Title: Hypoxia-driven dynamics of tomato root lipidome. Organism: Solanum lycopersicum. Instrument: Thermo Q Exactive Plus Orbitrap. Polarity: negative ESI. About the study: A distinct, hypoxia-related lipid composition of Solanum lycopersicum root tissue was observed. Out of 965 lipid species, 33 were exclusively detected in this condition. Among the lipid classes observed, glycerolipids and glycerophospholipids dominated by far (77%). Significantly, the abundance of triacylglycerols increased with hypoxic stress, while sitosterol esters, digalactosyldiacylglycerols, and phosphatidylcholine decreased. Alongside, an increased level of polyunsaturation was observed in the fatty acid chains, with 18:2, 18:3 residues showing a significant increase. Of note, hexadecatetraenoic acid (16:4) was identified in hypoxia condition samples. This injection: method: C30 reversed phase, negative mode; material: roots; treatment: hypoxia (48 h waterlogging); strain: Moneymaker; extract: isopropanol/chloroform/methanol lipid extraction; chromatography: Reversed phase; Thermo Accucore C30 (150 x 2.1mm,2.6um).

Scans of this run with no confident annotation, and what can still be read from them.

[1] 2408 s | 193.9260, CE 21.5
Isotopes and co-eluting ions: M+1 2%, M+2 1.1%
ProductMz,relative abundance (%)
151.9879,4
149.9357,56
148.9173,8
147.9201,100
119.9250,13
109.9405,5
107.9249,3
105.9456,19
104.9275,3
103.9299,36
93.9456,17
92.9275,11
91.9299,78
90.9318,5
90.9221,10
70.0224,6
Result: Likely inorganic or metal-containing ion. Confidence 0.80.

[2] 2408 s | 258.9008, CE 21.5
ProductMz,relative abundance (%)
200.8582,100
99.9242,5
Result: Likely inorganic or metal-containing ion. This scan alone may not settle the call. Confidence 0.78.

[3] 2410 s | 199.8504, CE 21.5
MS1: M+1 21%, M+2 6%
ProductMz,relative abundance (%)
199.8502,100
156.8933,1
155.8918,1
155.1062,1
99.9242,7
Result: Likely inorganic or metal-containing ion. Confidence 0.80.

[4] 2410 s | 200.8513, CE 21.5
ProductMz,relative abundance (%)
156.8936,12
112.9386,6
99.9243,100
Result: Likely inorganic or metal-containing ion. This scan alone may not settle the call. Confidence 0.78. The spectrum may be mixed.

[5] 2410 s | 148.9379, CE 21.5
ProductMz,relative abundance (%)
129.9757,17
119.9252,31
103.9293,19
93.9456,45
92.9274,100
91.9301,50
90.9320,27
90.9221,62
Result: Likely inorganic or metal-containing ion. Confidence 0.80. The spectrum may be mixed.

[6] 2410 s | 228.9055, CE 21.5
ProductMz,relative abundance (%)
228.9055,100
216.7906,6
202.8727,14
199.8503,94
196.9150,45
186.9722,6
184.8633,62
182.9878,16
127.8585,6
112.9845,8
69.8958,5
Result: Likely inorganic or metal-containing ion. Confidence 0.80. The spectrum may be mixed.

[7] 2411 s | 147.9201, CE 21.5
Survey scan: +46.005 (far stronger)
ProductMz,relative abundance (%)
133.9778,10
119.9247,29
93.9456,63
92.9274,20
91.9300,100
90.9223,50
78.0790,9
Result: Likely inorganic or metal-containing ion. Confidence 0.80.

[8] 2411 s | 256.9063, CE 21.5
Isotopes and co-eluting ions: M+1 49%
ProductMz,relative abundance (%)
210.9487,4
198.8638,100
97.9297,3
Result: Likely inorganic or metal-containing ion. This scan alone may not settle the call. Confidence 0.78.

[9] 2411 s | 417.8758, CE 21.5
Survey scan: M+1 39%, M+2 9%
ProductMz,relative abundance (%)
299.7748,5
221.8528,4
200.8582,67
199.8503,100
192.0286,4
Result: Likely inorganic or metal-containing ion. Confidence 0.80.

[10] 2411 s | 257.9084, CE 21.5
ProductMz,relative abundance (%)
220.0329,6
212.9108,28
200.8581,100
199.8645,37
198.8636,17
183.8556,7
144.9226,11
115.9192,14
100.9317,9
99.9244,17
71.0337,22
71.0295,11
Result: Likely inorganic or metal-containing ion. Confidence 0.80.

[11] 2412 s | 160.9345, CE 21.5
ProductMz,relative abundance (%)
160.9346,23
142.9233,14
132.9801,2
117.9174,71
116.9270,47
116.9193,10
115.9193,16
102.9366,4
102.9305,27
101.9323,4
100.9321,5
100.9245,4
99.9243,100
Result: Likely inorganic or metal-containing ion. Confidence 0.80. The spectrum may be mixed.

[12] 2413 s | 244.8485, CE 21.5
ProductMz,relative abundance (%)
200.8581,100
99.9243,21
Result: Likely inorganic or metal-containing ion. Confidence 0.65.

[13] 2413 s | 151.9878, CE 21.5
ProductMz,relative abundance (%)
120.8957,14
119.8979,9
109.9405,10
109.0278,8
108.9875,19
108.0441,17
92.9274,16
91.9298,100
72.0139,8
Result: Likely inorganic or metal-containing ion. Confidence 0.80.

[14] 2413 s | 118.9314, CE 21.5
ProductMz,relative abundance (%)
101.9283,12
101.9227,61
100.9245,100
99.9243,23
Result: Likely inorganic or metal-containing ion. Confidence 0.80. The spectrum may be mixed.

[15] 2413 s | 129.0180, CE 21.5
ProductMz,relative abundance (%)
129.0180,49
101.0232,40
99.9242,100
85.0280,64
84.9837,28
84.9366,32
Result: Likely inorganic or metal-containing ion. Confidence 0.80. The spectrum may be mixed.

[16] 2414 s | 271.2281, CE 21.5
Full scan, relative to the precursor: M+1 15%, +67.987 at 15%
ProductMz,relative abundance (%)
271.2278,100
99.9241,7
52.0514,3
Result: The ion is C16H31O3-. This scan alone may not settle the call.

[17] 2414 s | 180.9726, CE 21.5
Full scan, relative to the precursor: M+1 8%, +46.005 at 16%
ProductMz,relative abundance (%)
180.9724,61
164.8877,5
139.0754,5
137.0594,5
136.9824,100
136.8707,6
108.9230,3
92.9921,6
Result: Likely inorganic or metal-containing ion. Confidence 0.80.

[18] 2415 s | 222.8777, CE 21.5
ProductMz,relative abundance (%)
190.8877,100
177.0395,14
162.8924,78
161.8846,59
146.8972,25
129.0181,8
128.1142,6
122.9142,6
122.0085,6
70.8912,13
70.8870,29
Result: Likely inorganic or metal-containing ion. Confidence 0.80.

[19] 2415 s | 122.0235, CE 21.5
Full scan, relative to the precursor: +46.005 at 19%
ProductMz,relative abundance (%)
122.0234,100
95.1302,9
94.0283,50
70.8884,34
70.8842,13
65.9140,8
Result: Likely inorganic or metal-containing ion. This scan alone may not settle the call. Confidence 0.78.
